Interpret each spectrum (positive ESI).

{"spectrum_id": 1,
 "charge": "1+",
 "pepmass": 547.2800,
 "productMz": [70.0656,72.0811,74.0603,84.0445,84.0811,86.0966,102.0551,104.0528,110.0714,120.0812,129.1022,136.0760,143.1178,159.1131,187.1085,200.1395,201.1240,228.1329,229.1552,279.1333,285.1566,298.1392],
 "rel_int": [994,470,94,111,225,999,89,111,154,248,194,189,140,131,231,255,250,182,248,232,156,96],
 "ann": ["C4H8N+","C4H10N+","C3H8NO+","C4H6NO+","C5H10N+","C5H12N+","C4H8NO2+","","","C8H10N+","C6H13N2O+","C8H10NO+","C7H15N2O+","C7H15N2O2+","C8H15N2O3+","","C9H17N2O3+","","C11H21N2O3+","C14H19N2O4+","C14H23NO5+•",""]}
ID: Best ion formula, uncertain: C32H39N2O6+. This spectrum alone may not be enough to confirm it. Confidence 0.55. tR 151 s.
Candidates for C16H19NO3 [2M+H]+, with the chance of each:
- O=C(C=CC=Cc1ccc(O)c(O)c1)N1CCCCC1: 0.30
- something else: 0.70

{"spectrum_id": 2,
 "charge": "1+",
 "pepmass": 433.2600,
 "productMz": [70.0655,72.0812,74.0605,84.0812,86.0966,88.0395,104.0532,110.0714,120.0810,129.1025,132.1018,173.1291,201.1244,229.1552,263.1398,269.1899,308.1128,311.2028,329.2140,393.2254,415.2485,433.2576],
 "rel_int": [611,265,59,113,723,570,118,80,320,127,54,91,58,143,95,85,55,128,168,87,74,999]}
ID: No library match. No formula scored well. Precursor loses H2O to 415.2485. Small ions: 129.1025 C6H13N2O+, 120.0810 C8H10N+, 88.0395 C3H6NO2+, 86.0966 C5H12N+, 84.0812 C5H10N+, 74.0605 C3H8NO+, 72.0812 C4H10N+, 70.0655 C4H8N+. Often a marker: 120.0810 (phenylalanine immonium), 86.0966 (leucine or isoleucine immonium), 84.0812 (lysine or pipecolate immonium); isomers are possible. tR 153 s.

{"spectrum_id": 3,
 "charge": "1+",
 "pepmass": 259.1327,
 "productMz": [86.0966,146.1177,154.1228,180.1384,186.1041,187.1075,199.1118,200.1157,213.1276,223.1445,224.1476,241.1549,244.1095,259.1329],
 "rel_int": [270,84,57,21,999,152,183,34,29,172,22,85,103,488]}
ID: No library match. No formula scored well. Precursor loses C2H4O2 to 199.1118. Small ions: 86.0966 C5H12N+. Often a marker: 86.0966 (leucine or isoleucine immonium); isomers are possible. tR 153 s.

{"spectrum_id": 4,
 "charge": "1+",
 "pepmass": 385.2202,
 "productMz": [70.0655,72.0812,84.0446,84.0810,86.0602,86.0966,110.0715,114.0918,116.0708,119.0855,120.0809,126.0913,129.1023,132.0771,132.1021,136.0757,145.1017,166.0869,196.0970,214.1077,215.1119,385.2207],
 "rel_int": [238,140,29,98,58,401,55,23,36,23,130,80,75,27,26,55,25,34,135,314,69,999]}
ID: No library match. No formula scored well. Small ions: 145.1017 C11H13+, 120.0809 C8H10N+, 119.0855 C9H11+, 116.0708 C5H10NO2+, 114.0918 C6H12NO+, 86.0966 C5H12N+, 86.0602 C4H8NO+, 84.0810 C5H10N+, 84.0446 C4H6NO+, 72.0812 C4H10N+, 70.0655 C4H8N+. Often a marker: 120.0809 (phenylalanine immonium), 86.0966 (leucine or isoleucine immonium), 84.0810 (lysine or pipecolate immonium); isomers are possible. tR 154 s.

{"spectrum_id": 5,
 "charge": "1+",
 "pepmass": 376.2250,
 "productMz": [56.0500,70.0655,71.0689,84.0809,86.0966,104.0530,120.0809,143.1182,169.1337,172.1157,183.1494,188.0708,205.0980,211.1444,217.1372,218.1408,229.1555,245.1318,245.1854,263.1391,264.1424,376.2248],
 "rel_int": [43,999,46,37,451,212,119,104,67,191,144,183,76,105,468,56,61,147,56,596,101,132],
 "ann": ["C3H6N+","C4H8N+","","","C5H12N+","","C8H10N+","C7H15N2O+","C9H17N2O+","","C10H19N2O+","C11H10NO2+","C11H13N2O2+","C11H19N2O2+","","","C11H21N2O3+","C19H17+","C12H25N2O3+","C14H19N2O3+","","C20H30N3O4+ (precursor)"]}
ID: Likely formula C20H29N3O4 ([M+H]+, ion C20H30N3O4+). Confidence 0.76. tR 154 s.

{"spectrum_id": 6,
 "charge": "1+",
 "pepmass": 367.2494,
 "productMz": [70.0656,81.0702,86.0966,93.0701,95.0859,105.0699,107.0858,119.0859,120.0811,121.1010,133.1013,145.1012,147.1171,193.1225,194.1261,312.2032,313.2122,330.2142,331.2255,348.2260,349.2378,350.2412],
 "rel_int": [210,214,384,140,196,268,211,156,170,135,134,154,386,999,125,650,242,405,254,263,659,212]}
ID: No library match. No formula scored well. Precursor loses H2O to 349.2378. Small ions: 147.1171 C11H15+, 145.1012 C11H13+, 133.1013 C10H13+, 121.1010 C9H13+, 120.0811 C8H10N+, 119.0859 C9H11+, 107.0858 C8H11+, 105.0699 C8H9+, 95.0859 C7H11+, 93.0701 C7H9+, 86.0966 C5H12N+, 81.0702 C6H9+, 70.0656 C4H8N+. Often a marker: 120.0811 (phenylalanine immonium), 86.0966 (leucine or isoleucine immonium), 70.0656 (proline immonium); isomers are possible. tR 154 s.

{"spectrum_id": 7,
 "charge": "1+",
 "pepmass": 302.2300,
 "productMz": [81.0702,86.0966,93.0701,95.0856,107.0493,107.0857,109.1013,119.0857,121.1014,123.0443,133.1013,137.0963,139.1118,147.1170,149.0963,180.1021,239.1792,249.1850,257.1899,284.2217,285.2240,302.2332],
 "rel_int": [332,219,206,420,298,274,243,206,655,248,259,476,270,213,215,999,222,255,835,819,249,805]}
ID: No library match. No formula scored well. Small ions: 95.0856 C7H11+, 93.0701 C7H9+, 86.0966 C5H12N+, 81.0702 C6H9+. Often a marker: 86.0966 (leucine or isoleucine immonium); isomers are possible. tR 155 s.

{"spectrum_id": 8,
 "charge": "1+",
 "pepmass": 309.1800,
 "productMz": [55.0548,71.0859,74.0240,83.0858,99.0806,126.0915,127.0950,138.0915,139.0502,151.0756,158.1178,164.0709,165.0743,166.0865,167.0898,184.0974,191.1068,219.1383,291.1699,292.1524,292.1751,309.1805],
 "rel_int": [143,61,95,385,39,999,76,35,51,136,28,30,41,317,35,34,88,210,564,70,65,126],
 "ann": ["C4H7+","C5H11+","C2H4NO2+","C6H11+","","C7H12NO+","","","C6H7N2O2+","C9H11O2+","","","","C9H12NO2+","","","C12H15O2+","C14H19O2+","C16H23N2O3+","","","C16H25N2O4+ (precursor)"]}
ID: Best ion formula, uncertain: C16H25N2O4+. This spectrum alone may not be enough to confirm it. Confidence 0.70. tR 155 s.

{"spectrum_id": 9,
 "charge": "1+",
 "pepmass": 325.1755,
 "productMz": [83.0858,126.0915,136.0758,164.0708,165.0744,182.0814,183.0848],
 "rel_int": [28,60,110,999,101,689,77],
 "ann": ["","C7H12NO+","C8H10NO+","C9H10NO2+","","C9H12NO3+",""]}
ID: Best ion formula, uncertain: C16H25N2O5+. This spectrum alone may not be enough to confirm it. Confidence 0.72. tR 155 s.

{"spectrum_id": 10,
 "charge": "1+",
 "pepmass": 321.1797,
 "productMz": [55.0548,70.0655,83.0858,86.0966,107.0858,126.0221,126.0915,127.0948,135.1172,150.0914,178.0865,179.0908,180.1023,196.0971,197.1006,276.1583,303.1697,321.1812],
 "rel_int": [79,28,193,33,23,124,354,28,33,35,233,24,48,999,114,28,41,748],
 "ann": ["C4H7+","","C6H11+","","","","C7H12NO+","","","","C10H12NO2+","","C10H14NO2+","C10H14NO3+","","","C17H23N2O3+","C17H25N2O4+ (precursor)"]}
ID: Best ion formula, uncertain: C17H25N2O4+. Confidence 0.81. tR 156 s.

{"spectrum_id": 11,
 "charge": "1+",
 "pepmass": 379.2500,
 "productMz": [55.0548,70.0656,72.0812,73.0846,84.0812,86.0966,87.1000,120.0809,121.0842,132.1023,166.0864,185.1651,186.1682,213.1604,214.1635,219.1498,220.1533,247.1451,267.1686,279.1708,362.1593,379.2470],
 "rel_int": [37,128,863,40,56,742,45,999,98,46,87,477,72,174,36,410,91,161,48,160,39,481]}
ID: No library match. No formula scored well. Small ions: 120.0809 C8H10N+, 86.0966 C5H12N+, 84.0812 C5H10N+, 72.0812 C4H10N+, 70.0656 C4H8N+. Often a marker: 120.0809 (phenylalanine immonium), 86.0966 (leucine or isoleucine immonium); isomers are possible. tR 156 s.

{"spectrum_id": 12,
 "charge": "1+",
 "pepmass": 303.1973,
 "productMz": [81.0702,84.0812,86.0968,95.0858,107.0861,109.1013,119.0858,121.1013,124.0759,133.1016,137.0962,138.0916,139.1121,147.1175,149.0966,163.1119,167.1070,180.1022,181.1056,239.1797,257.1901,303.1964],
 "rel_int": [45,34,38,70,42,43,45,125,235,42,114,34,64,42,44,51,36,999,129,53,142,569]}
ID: Ion formula C19H27O3+; adduct and structure open. This scan alone may not settle the call. Much of the strong signal is not assigned to this ion. tR 156 s.

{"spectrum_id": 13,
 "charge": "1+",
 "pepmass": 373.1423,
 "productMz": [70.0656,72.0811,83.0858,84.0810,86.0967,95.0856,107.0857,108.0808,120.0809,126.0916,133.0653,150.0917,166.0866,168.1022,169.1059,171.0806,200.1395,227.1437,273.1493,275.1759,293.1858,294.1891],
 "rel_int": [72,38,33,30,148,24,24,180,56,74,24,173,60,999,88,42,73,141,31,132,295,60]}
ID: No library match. No formula scored well. Precursor loses SO3 to 293.1858. Small ions: 150.0917 C9H12NO+, 126.0916 C7H12NO+, 120.0809 C8H10N+, 108.0808 C7H10N+, 86.0967 C5H12N+, 70.0656 C4H8N+. tR 157 s.

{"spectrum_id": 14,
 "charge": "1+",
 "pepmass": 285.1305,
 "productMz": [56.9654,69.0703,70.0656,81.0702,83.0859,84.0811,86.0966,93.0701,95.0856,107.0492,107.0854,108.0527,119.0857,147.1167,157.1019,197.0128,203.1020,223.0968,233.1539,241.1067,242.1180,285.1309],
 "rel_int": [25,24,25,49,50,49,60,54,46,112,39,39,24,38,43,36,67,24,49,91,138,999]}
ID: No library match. No formula scored well. Small ions: 157.1019 C12H13+, 147.1167 C11H15+, 119.0857 C9H11+, 107.0854 C8H11+, 95.0856 C7H11+, 93.0701 C7H9+, 86.0966 C5H12N+, 84.0811 C5H10N+, 83.0859 C6H11+, 81.0702 C6H9+, 70.0656 C4H8N+, 69.0703 C5H9+. Often a marker: 86.0966 (leucine or isoleucine immonium), 84.0811 (lysine or pipecolate immonium), 70.0656 (proline immonium); isomers are possible. tR 157 s.

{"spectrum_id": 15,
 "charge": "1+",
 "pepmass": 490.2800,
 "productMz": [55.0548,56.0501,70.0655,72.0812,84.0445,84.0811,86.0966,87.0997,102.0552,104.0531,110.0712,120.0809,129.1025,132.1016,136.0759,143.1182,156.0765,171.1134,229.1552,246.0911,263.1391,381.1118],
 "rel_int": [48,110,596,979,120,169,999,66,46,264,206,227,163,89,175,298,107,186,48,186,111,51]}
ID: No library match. No formula scored well. Small ions: 156.0765 C6H10N3O2+, 143.1182 C7H15N2O+, 120.0809 C8H10N+, 110.0712 C5H8N3+, 86.0966 C5H12N+, 84.0811 C5H10N+, 84.0445 C4H6NO+, 72.0812 C4H10N+, 70.0655 C4H8N+, 56.0501 C3H6N+. Often a marker: 120.0809 (phenylalanine immonium), 110.0712 (histidine immonium), 86.0966 (leucine or isoleucine immonium); isomers are possible. tR 157 s.

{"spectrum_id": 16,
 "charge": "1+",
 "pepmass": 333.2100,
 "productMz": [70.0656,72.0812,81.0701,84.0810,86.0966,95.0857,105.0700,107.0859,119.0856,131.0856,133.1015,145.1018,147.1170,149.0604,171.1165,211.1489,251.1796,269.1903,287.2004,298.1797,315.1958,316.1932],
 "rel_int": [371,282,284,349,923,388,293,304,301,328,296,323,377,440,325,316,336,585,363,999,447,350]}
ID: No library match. No formula scored well. Small ions: 171.1165 C13H15+, 147.1170 C11H15+, 145.1018 C11H13+, 133.1015 C10H13+, 131.0856 C10H11+, 119.0856 C9H11+, 107.0859 C8H11+, 105.0700 C8H9+, 95.0857 C7H11+, 86.0966 C5H12N+, 84.0810 C5H10N+, 81.0701 C6H9+, 72.0812 C4H10N+, 70.0656 C4H8N+. Often a marker: 86.0966 (leucine or isoleucine immonium), 84.0810 (lysine or pipecolate immonium), 70.0656 (proline immonium); isomers are possible. tR 157 s.

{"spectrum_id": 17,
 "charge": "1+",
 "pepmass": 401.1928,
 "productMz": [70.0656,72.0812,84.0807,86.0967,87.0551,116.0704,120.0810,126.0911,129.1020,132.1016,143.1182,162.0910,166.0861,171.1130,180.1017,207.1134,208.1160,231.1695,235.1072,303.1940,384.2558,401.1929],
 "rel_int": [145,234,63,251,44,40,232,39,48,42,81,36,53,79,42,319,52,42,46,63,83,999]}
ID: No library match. Formula candidates: C18H29N2O8+, score 0.23. Small ions: 143.1182 C7H15N2O+, 120.0810 C8H10N+, 116.0704 C5H10NO2+, 87.0551 C3H7N2O+, 86.0967 C5H12N+, 84.0807 C5H10N+, 72.0812 C4H10N+, 70.0656 C4H8N+. Often a marker: 120.0810 (phenylalanine immonium), 86.0967 (leucine or isoleucine immonium), 84.0807 (lysine or pipecolate immonium); isomers are possible. tR 158 s.

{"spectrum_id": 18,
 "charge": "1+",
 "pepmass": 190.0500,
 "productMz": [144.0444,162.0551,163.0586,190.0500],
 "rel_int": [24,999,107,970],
 "ann": ["","C9H8NO2+","","C10H8NO3+ (precursor)"]}
ID: [M+H]+ of C10H7NO3; best candidate, uncertain: Kynurenic acid, O=C(O)c1cc(=O)c2ccccc2[nH]1. Confidence 0.65. tR 158 s.
Candidates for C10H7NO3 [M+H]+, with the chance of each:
- Kynurenic acid, O=C(O)c1cc(=O)c2ccccc2[nH]1: 0.65
- 8-hydroxy-2-quinolinecarboxylic acid, O=C(O)c1ccc2cccc(O)c2n1: 0.05
- something else: 0.30

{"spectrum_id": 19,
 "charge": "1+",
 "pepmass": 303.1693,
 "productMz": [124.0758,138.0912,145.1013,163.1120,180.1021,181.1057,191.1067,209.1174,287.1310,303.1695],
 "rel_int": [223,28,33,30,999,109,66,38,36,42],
 "ann": ["C7H10NO+","","","","C10H14NO2+","","C12H15O2+","","","C17H23N2O3+ (precursor)"]}
ID: Best ion formula, uncertain: C17H23N2O3+. Confidence 0.53. tR 158 s.

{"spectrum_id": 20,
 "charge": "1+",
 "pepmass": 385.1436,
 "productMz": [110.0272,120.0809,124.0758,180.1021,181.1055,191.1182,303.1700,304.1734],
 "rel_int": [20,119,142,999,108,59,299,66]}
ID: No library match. Formula candidates: C17H25N2O6S+, score 0.23. Small ions: 120.0809 C8H10N+. tR 159 s.

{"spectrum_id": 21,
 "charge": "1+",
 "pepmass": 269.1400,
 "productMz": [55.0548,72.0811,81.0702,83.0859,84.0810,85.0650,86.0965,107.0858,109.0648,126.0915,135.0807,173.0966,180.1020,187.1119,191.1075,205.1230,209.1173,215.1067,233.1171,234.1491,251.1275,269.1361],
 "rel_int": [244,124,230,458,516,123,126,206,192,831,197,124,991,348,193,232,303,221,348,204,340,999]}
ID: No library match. No formula scored well. Precursor loses CH2O2 + H2O to 205.1230. Small ions: 135.0807 C9H11O+, 107.0858 C8H11+, 86.0965 C5H12N+, 85.0650 C5H9O+, 84.0810 C5H10N+, 83.0859 C6H11+, 81.0702 C6H9+, 72.0811 C4H10N+, 55.0548 C4H7+. Often a marker: 84.0810 (lysine or pipecolate immonium); isomers are possible. tR 159 s.

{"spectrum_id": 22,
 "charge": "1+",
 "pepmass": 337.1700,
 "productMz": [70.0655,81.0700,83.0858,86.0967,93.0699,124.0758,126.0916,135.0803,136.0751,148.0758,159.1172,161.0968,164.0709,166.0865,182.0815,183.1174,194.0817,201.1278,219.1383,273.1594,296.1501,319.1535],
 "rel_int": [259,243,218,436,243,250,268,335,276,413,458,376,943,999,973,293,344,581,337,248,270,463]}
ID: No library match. No formula scored well. Small ions: 159.1172 C12H15+, 126.0916 C7H12NO+, 93.0699 C7H9+, 86.0967 C5H12N+, 83.0858 C6H11+, 81.0700 C6H9+, 70.0655 C4H8N+. Often a marker: 86.0967 (leucine or isoleucine immonium), 70.0655 (proline immonium); isomers are possible. tR 159 s.

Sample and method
Organism: Rattus norvegicus
MS platform: Q Exactive
Material: feces
Project: ONR RatStudy
